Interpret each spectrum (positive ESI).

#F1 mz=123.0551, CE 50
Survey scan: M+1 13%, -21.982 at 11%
strong (>30%): 123.0552 [C6H7N2O+ precursor]
medium (5-30%): 80.0493 [C5H6N+ (HNCO lost)] 76.0940
weak (<5%): 96.0441 [C5H6NO+ (HCN lost)] 117.0676 58.0256
Assignment: [M+H]+ of C6H6N2O; a weak lead is Isonicotinamide, NC(=O)c1ccncc1 or something close to it. RT = 5.6 min.
Structure candidates for C6H6N2O [M+H]+, most likely first: 30% Nicotinamide, NC(=O)c1cccnc1; 30% Isonicotinamide, NC(=O)c1ccncc1; 40% none of these

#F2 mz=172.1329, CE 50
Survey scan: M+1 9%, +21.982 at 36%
strong (>30%): 172.1331 [C9H18NO2+ precursor]
medium (5-30%): 126.1012 109.1006 [C8H13+ (CH5NO2 lost)] 67.0544 [C5H7+]
Assignment: The ion is C9H18NO2+. Class: Carboxylic acids and derivatives. RT = 5.6 min

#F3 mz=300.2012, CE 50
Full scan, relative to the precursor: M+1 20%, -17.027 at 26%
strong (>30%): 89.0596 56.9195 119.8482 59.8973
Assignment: Ion formula probably C12H30NO7+. Another ion of the same compound would help confirm this. Much of the strong signal is not assigned to this ion. RT = 5.6 min

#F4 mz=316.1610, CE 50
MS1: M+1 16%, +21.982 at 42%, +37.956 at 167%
strong (>30%): 84.0443 [C4H6NO+]
medium (5-30%): 129.0662 [C5H9N2O2+] 101.0712 [C4H9N2O+] 146.0926 [C5H12N3O2+] 128.0815 [C5H10N3O+] 143.0819 [C6H11N2O2+]
weak (<5%): 171.0759 [C7H11N2O3+] 82.9826 60.0445 [C2H6NO+] 277.2047 56.0493 246.2019
Assignment: Likely N2-Acetyl-glutaminyl-glutamamide, CC(=O)NC(CCC(N)=O)C(=O)NC(CCC(N)=O)C(N)=O or a close isomer (C12H21N5O5, [M+H]+). Class: Carboxylic acids and derivatives. RT = 5.6 min.
Structure candidates for C12H21N5O5 [M+H]+, most likely first: 78% N2-Acetyl-glutaminyl-glutamamide, CC(=O)NC(CCC(N)=O)C(=O)NC(CCC(N)=O)C(N)=O; 22% none of these

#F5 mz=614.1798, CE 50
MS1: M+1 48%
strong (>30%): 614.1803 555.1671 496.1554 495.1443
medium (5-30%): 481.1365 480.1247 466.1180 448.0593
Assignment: No formula scored well. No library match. RT = 5.7 min

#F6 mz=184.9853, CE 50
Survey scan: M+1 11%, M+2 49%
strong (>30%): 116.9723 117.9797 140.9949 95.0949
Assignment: Likely inorganic or metal-containing ion. This scan alone may not settle the call. RT = 5.7 min

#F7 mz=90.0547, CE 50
strong (>30%): 44.0494 [C2H6N+ (CH2O2 lost)]
medium (5-30%): 72.0808 67.0046
Assignment: C3H8NO2+; most likely C3H7NO2 as [M+H]+. No structure assigned. RT = 5.7 min.
Structure candidates for C3H7NO2 [M+H]+, most likely first: 30% Alanine, CC(N)C(=O)O; 3% beta-Alanine, NCCC(=O)O; 3% Sarcosine, CNCC(=O)O; 64% none of these

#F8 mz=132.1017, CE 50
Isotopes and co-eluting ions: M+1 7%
strong (>30%): 86.0963 [C5H12N+ (CH2O2 lost)]
medium (5-30%): 69.0698 [C5H9+ (CH5NO2 lost)] 132.1017 [C6H14NO2+ precursor] 44.0494 [C2H6N+ (C4H8O2 lost)]
Assignment: Likely Leucine, CC(C)CC(N)C(=O)O or a close isomer (C6H13NO2, [M+H]+). Class: Carboxylic acids and derivatives. RT = 5.7 min.
Structure candidates for C6H13NO2 [M+H]+, most likely first: 82% Leucine, CC(C)CC(N)C(=O)O; 18% none of these

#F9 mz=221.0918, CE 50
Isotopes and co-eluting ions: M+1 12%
strong (>30%): 175.0864 [C10H11N2O+ (CH2O2 lost)] 158.0599 [C10H8NO+ (CH5NO2 lost)] 130.0650 [C9H8N+ (C2H5NO3 lost)] 132.0442 [C8H6NO+ (C3H7NO2 lost)] 157.0759 [C10H9N2+ (CH2O2 + H2O lost)]
medium (5-30%): 221.0920 [C11H13N2O3+ precursor] 94.0650 [C6H8N+]
weak (<5%): 204.0654 [C11H10NO3+ (NH3 lost)] 82.0288 176.0701 186.0551
Assignment: [M+H]+ of C11H12N2O3; best candidate, uncertain: Oxindolylalanine, NC(CC1C(=O)Nc2ccccc21)C(=O)O. RT = 5.7 min.
Structure candidates for C11H12N2O3 [M+H]+, most likely first: 64% Oxindolylalanine, NC(CC1C(=O)Nc2ccccc21)C(=O)O; 4% O=C(O)C1CC2c3ccccc3NOC2N1; 4% 2-(3-amino-2-oxo-3,4-dihydro-1H-quinolin-4-yl)acetic acid, NC1C(=O)Nc2ccccc2C1CC(=O)O; 3% O=C(O)C1CC2(O)c3ccccc3NC2N1; 25% none of these

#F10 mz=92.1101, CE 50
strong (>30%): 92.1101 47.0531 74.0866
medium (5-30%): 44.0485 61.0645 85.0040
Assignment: Neutral losses: C2H7N to 47.0531. No formula scored well. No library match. RT = 5.7 min

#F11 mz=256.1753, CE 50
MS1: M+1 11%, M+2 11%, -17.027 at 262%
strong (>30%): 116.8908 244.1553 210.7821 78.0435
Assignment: The ion is C10H26NO6+. Another ion of the same compound would help confirm this. Much of the strong signal is not assigned to this ion. RT = 5.7 min

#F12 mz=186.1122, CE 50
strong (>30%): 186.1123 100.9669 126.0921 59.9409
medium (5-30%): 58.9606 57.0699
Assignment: Ion formula probably C9H16NO3+. The spectrum may be mixed. RT = 5.7 min

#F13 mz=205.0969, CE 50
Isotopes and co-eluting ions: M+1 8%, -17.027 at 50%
strong (>30%): 146.0598 [C9H8NO+ (C2H5NO lost)] 188.0708 [C11H10NO2+ (NH3 lost)] 118.0650 [C8H8N+ (C3H5NO2 lost)] 85.0284 [C4H5O2+]
medium (5-30%): 86.0322 132.0818 87.0642 58.0651 [C3H8N+] 57.9018 177.2017
Assignment: [M+H]+ of C11H12N2O2; a weak lead is Tryptophan, NC(Cc1c[nH]c2ccccc12)C(=O)O or something close to it. RT = 5.7 min.
Structure candidates for C11H12N2O2 [M+H]+, most likely first: 32% Tryptophan, NC(Cc1c[nH]c2ccccc12)C(=O)O; 3% 2-(1H-indol-3-ylmethylamino)acetic acid, O=C(O)CNCc1c[nH]c2ccccc12; 65% none of these

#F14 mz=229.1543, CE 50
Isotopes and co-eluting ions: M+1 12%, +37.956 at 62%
strong (>30%): 229.1543 [C11H21N2O3+ precursor] 70.0651 [C4H8N+] 142.0862 [C7H12NO2+ (C4H9NO lost)]
medium (5-30%): 60.0809 [C3H10N+] 58.0651 [C3H8N+] 116.0708 [C5H10NO2+]
weak (<5%): 114.0549 [C5H8NO2+] 216.9276
Assignment: [M]+ of C11H21N2O3; best candidate, uncertain: Tmap, CC(C(=O)N1CCCC1C(=O)[O-])[N+](C)(C)C. Class: Carboxylic acids and derivatives. RT = 5.7 min.
Structure candidates for C11H20N2O3 [M]+, most likely first: 69% Tmap, CC(C(=O)N1CCCC1C(=O)[O-])[N+](C)(C)C; 31% none of these

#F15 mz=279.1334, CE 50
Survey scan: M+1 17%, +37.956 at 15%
strong (>30%): 148.0394 [C8H6NO2+] 146.0602 [C9H8NO+] 130.0662 68.9033
Assignment: Ion formula probably C14H19N2O4+. This scan alone may not settle the call. RT = 5.7 min

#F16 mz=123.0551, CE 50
strong (>30%): 123.0552 [C6H7N2O+ precursor]
medium (5-30%): 80.0495 [C5H6N+ (HNCO lost)] 76.0941 96.0446 [C5H6NO+ (HCN lost)]
Assignment: C6H7N2O+; most likely C6H6N2O as [M+H]+. No structure assigned. RT = 5.7 min.
Structure candidates for C6H6N2O [M+H]+, most likely first: 49% Nicotinamide, NC(=O)c1cccnc1; 19% Isonicotinamide, NC(=O)c1ccncc1; 32% none of these

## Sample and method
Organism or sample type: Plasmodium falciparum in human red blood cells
MS platform: Thermo Orbitrap Exploris 240
Sample metadata: strain: PfD7-GFP; time: 12 h; treatment: vehicle (DMSO); material: red blood cells; health: infected; chromatography: HILIC; Atlantis Premier BEH Z-HILIC (100 x 2.1mm, 1.7um)
Dataset: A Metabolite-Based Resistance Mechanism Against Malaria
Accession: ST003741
